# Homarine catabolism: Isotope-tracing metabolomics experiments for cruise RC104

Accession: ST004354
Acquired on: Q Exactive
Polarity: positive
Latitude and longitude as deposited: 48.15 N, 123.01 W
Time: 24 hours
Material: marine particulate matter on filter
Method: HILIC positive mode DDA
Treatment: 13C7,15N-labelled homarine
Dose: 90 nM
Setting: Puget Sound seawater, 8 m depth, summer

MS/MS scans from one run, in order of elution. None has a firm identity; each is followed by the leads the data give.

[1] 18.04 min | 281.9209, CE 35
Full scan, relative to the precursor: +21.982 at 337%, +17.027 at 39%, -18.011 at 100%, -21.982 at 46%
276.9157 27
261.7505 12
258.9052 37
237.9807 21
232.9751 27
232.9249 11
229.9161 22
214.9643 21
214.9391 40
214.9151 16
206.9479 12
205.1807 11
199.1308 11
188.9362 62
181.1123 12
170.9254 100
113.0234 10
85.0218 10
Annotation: Reads as inorganic or metal-containing ion. Confidence 0.80.

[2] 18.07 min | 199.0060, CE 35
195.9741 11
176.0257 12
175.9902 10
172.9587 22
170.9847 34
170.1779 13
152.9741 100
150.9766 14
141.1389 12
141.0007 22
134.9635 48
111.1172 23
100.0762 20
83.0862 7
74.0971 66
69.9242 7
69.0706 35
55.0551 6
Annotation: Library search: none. Formula: undetermined. The spectrum may be mixed.

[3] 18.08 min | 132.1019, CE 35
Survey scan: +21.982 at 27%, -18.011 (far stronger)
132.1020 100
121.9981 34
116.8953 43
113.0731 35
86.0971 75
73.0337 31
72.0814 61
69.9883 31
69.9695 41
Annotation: The ion is C6H14NO2+.

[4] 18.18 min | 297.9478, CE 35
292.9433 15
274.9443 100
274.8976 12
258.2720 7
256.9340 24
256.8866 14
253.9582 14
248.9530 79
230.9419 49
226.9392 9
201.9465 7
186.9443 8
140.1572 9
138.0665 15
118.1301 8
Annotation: Reads as inorganic or metal-containing ion. Confidence 0.80. The spectrum may be mixed.

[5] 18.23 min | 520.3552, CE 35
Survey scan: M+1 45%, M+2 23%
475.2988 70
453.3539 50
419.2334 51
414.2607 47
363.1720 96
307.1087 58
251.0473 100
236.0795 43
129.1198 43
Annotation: [M+NH4]+ of C30H47O4P; a weak lead is bis(2,4-ditert-butylphenyl) ethyl phosphate, CCOP(=O)(Oc1ccc(C(C)(C)C)cc1C(C)(C)C)Oc1ccc(C(C)(C)C)cc1C(C)(C)C or something close to it.

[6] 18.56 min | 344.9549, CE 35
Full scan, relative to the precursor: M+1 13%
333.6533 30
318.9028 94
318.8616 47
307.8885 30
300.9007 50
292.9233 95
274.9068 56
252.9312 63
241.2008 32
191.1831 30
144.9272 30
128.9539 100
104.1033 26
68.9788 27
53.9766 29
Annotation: Reads as inorganic or metal-containing ion. Confidence 0.80.

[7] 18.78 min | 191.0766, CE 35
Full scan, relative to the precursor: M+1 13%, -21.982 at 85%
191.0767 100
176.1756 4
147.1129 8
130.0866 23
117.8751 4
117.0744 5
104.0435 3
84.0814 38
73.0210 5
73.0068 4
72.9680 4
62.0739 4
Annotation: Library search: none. Formula: undetermined.

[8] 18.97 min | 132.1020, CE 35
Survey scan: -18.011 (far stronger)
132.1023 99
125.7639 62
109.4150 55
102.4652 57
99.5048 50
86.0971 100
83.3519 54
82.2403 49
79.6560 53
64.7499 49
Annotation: The ion is C6H14NO2+. This ion alone may not settle the call. Some main peaks are unassigned, so the spectrum may be mixed.

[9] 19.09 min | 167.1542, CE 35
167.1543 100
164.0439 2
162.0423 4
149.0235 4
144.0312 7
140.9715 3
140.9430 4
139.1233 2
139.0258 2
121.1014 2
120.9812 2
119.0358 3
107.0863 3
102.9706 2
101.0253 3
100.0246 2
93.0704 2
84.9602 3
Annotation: Ion formula probably C10H19N2+. This spectrum alone may not be enough to confirm it. The spectrum may be mixed.

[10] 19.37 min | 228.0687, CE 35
217.1600 16
193.1589 12
175.1484 22
170.0271 60 C7H8NO2S+ (C3H6O lost)
158.0273 8 C6H8NO2S+ (C4H6O lost)
141.0006 100 C6H5O2S+ (C4H9NO lost)
128.9537 9
109.1016 18 C8H13+
105.0450 7
97.1017 8 C7H13+
95.0860 33 C7H11+
95.0497 35 C6H7O+
83.0862 14 C6H11+
81.0706 16 C6H9+
71.0499 16 C4H7O+
70.0659 6 C4H8N+
69.0707 6 C5H9+
67.0549 11 C5H7+
Annotation: Ion C10H14NO3S+, likely [M+H]+ of C10H13NO3S; structure open. Likely class: Benzene and substituted derivatives. Confidence 0.89. The spectrum may be mixed.
Structure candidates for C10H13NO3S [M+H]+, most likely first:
16% N-(3-oxobutyl)benzenesulfonamide, CC(=O)CCNS(=O)(=O)c1ccccc1
84% other

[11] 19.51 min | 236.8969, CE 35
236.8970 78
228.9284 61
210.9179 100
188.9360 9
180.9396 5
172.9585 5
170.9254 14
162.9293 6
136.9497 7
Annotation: Reads as inorganic or metal-containing ion. Confidence 0.80.

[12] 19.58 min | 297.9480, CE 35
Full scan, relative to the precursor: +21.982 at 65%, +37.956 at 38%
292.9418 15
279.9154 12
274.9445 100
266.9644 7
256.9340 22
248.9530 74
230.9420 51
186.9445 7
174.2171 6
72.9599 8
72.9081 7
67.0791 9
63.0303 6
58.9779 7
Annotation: Reads as inorganic or metal-containing ion. Confidence 0.80.

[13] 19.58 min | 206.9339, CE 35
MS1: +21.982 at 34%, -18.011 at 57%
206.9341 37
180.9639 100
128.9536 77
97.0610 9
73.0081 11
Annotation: Reads as inorganic or metal-containing ion. Confidence 0.65.

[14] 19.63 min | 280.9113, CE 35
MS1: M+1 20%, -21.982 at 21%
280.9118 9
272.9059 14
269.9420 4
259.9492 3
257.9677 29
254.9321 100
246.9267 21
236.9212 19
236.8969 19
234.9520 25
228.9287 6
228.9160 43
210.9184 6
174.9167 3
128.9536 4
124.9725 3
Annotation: Reads as inorganic or metal-containing ion. Confidence 0.80.

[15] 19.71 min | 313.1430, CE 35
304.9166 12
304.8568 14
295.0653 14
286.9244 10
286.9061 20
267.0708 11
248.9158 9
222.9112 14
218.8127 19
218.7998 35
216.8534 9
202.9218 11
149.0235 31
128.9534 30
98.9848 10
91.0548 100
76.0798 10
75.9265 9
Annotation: [M+H]+ of C19H20O4; a weak lead is Benzyl butyl phthalate, CCCCOC(=O)c1ccccc1C(=O)OCc1ccccc1 or something close to it. Some main peaks are unassigned, so the spectrum may be mixed.

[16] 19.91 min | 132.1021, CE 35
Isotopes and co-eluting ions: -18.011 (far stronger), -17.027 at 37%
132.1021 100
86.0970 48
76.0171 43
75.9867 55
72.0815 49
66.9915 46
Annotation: Ion C6H14NO2+, likely [M+H]+ of C6H13NO2; structure open.

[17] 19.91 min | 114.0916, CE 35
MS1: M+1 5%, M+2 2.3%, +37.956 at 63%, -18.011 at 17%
114.0917 100 C6H12NO+ (precursor)
97.0846 3
97.0654 3 C6H9O+ (NH3 lost)
96.0813 6 C6H10N+ (H2O lost)
86.0606 1 C4H8NO+ (C2H4 lost)
85.0767 3
79.0549 5 C6H7+ (H2O + NH3 lost)
72.0814 2 C4H10N+ (C2H2O lost)
71.0693 2
70.0659 2 C4H8N+ (C2H4O lost)
69.0707 4 C5H9+ (CH3NO lost)
68.0503 1 C4H6N+ (C2H6O lost)
58.0659 1 C3H8N+ (C3H4O lost)
Annotation: Ion C6H12NO+, likely [M+H]+ of C6H11NO; structure open. Confidence 0.78.
Structure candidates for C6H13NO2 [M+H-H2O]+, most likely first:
8% Aminocaproic acid, NCCCCCC(=O)O
3% Leucine, CC(C)CC(N)C(=O)O
89% other

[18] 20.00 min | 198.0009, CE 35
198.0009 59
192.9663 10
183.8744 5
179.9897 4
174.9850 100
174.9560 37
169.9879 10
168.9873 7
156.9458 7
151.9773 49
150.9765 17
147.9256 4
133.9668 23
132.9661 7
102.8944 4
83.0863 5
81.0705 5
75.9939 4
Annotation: Reads as inorganic or metal-containing ion. Confidence 0.65. The spectrum may be mixed.

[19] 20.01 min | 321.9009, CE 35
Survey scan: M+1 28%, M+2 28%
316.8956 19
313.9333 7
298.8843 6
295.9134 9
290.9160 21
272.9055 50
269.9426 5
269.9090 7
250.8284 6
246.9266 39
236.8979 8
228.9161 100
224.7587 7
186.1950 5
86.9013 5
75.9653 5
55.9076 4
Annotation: Reads as inorganic or metal-containing ion. Confidence 0.80.

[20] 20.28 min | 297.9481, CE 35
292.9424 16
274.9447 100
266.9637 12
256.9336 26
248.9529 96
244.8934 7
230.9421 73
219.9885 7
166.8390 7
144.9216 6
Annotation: Reads as inorganic or metal-containing ion. Confidence 0.80. The spectrum may be mixed.

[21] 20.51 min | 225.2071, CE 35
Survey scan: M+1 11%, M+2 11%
225.2072 67 C12H25N4+ (precursor)
219.9739 12
208.1807 57 C12H22N3+ (NH3 lost)
202.0319 16
201.9635 21
198.9621 33
198.9332 17
196.9578 11
178.9466 12
176.0254 14
165.1384 7 C10H17N2+ (C2H8N2 lost)
158.0151 11
139.1232 16 C8H15N2+ (C4H10N2 lost)
113.1077 14 C6H13N2+
96.0813 100 C6H10N+
70.0659 22 C4H8N+
Annotation: Ion formula probably C12H25N4+. This spectrum alone may not be enough to confirm it. Confidence 0.83.
Structure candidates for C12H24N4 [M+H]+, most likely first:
10% CC1CC2NC(C)NC3NC(C)CC(N1)C23
8% 5,12-dimethyl-1,4,8,11-tetrazacyclotetradeca-4,11-diene, CC1=NCCNCCC(C)=NCCNCC1
3% CC1CC2NC(C)CC3NC(C)CC(N1)N32
79% other

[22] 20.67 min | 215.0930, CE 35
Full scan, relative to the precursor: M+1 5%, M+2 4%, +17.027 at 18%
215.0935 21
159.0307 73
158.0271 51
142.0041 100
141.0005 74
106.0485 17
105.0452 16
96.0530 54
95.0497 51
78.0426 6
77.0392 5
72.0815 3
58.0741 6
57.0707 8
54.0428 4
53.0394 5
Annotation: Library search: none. Formula: undetermined. Losses from the precursor: C4H8 to 159.0307. Fragments with one fitting formula: 105.0452 C6H5N2+, 95.0497 C6H7O+.

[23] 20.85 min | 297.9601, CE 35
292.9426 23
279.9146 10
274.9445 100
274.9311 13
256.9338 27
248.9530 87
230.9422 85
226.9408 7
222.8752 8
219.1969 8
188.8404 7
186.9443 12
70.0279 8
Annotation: Reads as inorganic or metal-containing ion. Confidence 0.80. The spectrum may be mixed.

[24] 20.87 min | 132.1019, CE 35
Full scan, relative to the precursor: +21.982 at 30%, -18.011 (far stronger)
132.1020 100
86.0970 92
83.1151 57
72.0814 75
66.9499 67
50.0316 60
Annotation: Ion C6H14NO2+, likely [M+H]+ of C6H13NO2; structure open.

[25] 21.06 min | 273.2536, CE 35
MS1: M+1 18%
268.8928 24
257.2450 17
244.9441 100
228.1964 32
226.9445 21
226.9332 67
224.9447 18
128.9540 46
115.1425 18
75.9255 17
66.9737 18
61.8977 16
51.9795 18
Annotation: Reads as inorganic or metal-containing ion. Confidence 0.80.
